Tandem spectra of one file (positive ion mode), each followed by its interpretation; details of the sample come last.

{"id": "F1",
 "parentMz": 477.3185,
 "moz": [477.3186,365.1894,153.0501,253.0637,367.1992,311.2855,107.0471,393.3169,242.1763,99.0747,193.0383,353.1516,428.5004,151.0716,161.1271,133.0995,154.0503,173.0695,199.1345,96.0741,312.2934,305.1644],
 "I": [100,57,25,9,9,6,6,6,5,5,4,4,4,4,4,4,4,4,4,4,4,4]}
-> Ion C26H46NaO6+, likely [M+Na]+ of C26H46O6; structure open. This scan alone may not settle the call. Confidence 0.84. tR 578 s.
Annotated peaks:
107.0471 C5H8NaO+
151.0716 C7H12NaO2+
365.1894 C18H30NaO6+
477.3186 precursor

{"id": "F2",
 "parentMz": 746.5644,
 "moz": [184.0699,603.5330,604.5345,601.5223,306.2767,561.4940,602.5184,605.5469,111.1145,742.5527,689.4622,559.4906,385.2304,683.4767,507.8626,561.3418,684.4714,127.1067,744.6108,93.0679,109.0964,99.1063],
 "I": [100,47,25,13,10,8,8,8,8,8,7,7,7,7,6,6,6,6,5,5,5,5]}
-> Best ion formula, uncertain: C41H81NO8P+. tR 549 s.

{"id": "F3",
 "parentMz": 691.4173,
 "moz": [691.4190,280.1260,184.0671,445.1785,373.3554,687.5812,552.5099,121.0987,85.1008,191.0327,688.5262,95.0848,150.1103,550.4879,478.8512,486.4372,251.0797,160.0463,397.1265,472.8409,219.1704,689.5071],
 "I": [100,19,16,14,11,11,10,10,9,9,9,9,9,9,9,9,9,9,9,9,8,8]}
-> Composition C40H60NaO8+; not identified further. Another ion of the same compound would help confirm this. tR 557 s.

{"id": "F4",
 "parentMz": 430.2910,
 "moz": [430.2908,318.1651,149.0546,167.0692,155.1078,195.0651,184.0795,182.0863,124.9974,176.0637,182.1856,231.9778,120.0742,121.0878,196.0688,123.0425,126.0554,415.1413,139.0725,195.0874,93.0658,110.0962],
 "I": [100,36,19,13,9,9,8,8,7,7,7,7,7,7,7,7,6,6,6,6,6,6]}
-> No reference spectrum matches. No formula scored well. Small ions: 126.0554 C6H8NO2+, 110.0962 C7H12N+. tR 536 s.

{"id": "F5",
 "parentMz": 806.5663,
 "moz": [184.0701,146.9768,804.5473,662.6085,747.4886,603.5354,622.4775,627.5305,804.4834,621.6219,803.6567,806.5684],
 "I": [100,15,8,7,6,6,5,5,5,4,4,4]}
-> Composition C46H81NO8P+; not identified further. tR 542 s.

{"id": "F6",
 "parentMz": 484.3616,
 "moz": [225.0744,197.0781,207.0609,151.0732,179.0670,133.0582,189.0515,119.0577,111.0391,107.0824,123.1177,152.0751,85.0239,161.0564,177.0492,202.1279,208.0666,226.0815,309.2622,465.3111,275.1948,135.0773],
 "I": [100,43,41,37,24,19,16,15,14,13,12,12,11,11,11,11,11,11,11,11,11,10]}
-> Best ion formula, uncertain: C27H50NO6+. Some main peaks are unassigned, so the spectrum may be mixed. tR 561 s.

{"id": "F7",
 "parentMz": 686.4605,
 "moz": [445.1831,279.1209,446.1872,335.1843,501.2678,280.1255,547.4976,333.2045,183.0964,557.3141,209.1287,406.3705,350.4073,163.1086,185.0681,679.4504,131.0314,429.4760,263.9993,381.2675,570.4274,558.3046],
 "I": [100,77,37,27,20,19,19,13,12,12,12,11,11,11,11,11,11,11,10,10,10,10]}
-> Composition C40H64NO8+; not identified further. Class: Benzene and substituted derivatives. This scan alone may not settle the call. Confidence 0.93. tR 557 s.
Annotated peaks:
279.1209 C15H19O5+
333.2045 C20H29O4+
335.1843 C19H27O5+
445.1831 C24H29O8+
558.3046 C31H44NO8+
570.4274 C39H56NO2+

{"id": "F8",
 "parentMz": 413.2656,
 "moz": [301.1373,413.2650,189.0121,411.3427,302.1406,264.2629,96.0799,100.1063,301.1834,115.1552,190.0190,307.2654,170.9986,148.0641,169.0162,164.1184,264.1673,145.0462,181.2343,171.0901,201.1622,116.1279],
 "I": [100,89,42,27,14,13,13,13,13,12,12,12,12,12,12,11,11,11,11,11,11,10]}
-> Composition C24H38NaO4+; not identified further. Some main peaks are unassigned, so the spectrum may be mixed. tR 588 s.

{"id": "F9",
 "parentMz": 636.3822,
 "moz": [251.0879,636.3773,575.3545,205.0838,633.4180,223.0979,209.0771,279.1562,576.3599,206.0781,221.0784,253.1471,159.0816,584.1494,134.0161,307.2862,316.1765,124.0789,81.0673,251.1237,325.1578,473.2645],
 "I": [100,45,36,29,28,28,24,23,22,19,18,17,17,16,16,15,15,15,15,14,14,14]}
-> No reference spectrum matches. No formula scored well. Losses from the precursor: C2H4O2 to 576.3599. tR 564 s.

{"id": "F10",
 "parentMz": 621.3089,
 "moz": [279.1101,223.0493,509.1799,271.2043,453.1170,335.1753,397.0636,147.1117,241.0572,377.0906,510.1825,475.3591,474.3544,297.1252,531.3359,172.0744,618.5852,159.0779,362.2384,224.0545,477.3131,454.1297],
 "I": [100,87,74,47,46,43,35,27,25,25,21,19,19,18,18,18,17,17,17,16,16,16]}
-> Ion C33H51O7P2+, likely [M+H]+ of C33H50O7P2; structure open. This scan alone may not settle the call. Confidence 0.92. tR 587 s.
Annotated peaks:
271.2043 C19H27O+
279.1101 C8H25O6P2+
377.0906 C15H23O7P2+
477.3131 C28H46O4P+
509.1799 C25H35O7P2+
Candidates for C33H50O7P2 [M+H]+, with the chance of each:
CC(C)(C)c1ccc(OP2OCC3(CO2)COP(=O)(Oc2ccc(C(C)(C)C)cc2C(C)(C)C)OC3)c(C(C)(C)C)c1 (40%)
not listed (60%)

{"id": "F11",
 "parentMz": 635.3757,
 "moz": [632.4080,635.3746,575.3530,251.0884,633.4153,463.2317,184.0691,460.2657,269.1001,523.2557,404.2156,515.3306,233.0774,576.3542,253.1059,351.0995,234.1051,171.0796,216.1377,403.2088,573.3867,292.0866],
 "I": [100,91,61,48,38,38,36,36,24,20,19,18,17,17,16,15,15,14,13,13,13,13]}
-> Ion C33H56NaO10+, likely [M+Na]+ of C33H56O10; structure open. This scan alone may not settle the call. Confidence 0.75. tR 539 s.
Annotated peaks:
171.0796 C12H11O+
233.0774 C11H14NaO4+
403.2088 C21H32NaO6+
463.2317 C23H36NaO8+
575.3530 C31H52NaO8+ loss of C2H4O2
635.3746 precursor

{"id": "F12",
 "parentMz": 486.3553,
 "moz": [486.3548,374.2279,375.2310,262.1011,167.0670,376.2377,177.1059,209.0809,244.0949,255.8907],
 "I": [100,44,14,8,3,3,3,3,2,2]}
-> Best ion formula, uncertain: C28H49NNaO4+. Another ion of the same compound would help confirm this. Confidence 0.78. tR 595 s.
Annotated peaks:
167.0670 C7H12NaO3+
209.0809 C11H13O4+
374.2279 C20H33NNaO4+
486.3548 precursor

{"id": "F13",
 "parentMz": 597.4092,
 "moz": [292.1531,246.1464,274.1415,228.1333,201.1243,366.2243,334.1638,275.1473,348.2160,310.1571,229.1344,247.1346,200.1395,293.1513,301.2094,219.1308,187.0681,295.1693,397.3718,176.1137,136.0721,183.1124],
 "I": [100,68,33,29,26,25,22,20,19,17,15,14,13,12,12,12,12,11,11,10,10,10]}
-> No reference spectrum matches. Formula candidates: C32H57N2O8+ (score 0.09, explains 93%). tR 538 s.

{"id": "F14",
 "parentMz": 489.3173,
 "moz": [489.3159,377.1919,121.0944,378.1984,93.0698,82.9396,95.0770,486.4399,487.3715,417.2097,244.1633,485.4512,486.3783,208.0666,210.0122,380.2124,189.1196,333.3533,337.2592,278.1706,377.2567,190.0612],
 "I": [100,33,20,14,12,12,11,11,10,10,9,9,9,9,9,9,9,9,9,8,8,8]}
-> Best ion formula, uncertain: C27H46NaO6+. Another ion of the same compound would help confirm this. tR 562 s.

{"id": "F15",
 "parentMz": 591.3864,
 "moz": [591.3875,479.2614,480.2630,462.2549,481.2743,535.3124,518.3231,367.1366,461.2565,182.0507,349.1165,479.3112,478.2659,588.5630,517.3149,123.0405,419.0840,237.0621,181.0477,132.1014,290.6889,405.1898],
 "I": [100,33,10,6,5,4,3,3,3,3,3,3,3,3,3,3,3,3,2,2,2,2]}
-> Best ion formula, uncertain: C34H55O8+. This scan alone may not settle the call. Confidence 0.84. tR 580 s.
Annotated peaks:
181.0477 C9H9O4+
367.1366 C18H23O8+
405.1898 C22H29O7+
479.2614 C26H39O8+
479.3112 C31H43O4+
481.2743 C26H41O8+
517.3149 C30H45O7+ loss of C4H10O
591.3875 precursor

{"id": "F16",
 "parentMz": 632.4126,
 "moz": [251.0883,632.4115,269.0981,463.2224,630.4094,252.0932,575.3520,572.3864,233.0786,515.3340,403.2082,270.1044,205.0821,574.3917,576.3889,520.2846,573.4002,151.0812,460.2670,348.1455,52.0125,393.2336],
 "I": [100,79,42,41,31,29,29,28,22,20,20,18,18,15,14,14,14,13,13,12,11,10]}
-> Best ion formula, uncertain: C36H58NO8+. This scan alone may not settle the call. tR 539 s.

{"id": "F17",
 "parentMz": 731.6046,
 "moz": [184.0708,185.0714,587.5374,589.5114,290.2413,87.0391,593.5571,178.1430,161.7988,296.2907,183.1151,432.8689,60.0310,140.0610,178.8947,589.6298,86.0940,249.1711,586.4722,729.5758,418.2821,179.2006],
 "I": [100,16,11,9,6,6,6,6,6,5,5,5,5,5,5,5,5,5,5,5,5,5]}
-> Composition C41H84N2O6P+; not identified further. tR 529 s.

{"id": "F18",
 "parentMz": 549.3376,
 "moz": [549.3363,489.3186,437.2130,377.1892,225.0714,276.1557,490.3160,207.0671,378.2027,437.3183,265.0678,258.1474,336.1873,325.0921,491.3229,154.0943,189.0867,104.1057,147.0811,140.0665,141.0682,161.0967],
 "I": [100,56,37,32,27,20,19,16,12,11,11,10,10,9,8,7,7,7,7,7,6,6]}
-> Ion C29H50NaO8+, likely [M+Na]+ of C29H50O8; structure open. Class: Carboxylic acids and derivatives. This scan alone may not settle the call. Confidence 0.87. tR 536 s.
Annotated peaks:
147.0811 C10H11O+
161.0967 C11H13O+
189.0867 C10H14NaO2+
225.0714 C9H14NaO5+
377.1892 C19H30NaO6+
437.2130 C21H34NaO8+
549.3363 precursor

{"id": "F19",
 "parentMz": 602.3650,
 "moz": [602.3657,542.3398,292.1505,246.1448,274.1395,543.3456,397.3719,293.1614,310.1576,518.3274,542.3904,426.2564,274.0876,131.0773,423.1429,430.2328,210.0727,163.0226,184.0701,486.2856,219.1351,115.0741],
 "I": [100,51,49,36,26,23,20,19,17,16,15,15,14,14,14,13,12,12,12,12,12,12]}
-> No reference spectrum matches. No formula scored well. Losses from the precursor: C2H4O2 to 542.3398. tR 535 s.

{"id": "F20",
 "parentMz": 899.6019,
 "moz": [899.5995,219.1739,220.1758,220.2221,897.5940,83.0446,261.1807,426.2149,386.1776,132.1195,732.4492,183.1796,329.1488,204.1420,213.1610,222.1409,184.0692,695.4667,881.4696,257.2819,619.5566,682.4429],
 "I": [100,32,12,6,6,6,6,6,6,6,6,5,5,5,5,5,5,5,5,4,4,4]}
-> Best ion formula, uncertain: C56H83O9+. Another ion of the same compound would help confirm this. tR 607 s.

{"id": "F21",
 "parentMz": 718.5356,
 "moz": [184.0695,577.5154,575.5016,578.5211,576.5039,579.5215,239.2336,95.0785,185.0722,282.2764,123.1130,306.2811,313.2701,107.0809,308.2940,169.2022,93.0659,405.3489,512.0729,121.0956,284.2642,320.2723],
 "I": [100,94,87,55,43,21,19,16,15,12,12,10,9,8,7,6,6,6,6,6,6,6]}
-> Composition C39H77NO8P+; not identified further. Class: Glycerophospholipids. Confidence 0.99. tR 524 s.
Annotated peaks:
282.2764 C18H36NO+
308.2940 C20H38NO+
313.2701 C19H37O3+
405.3489 C23H50O3P+
575.5016 C37H67O4+
577.5154 C37H69O4+
578.5211 C33H73NO4P+

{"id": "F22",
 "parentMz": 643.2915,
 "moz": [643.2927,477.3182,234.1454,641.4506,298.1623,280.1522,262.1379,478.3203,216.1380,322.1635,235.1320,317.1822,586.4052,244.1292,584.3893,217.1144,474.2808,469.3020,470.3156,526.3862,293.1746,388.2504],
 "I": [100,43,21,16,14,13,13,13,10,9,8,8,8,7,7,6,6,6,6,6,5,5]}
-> Best ion formula, uncertain: C33H50NaO7P2+. Another ion of the same compound would help confirm this. tR 585 s.

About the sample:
Study organism: Homo sapiens
MS platform: maXis
Preparation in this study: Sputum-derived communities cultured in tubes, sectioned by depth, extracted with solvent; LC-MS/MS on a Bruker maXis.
Material: sputum culture section
Treatment: untreated
Title: 3D WinCF Tubes
Repository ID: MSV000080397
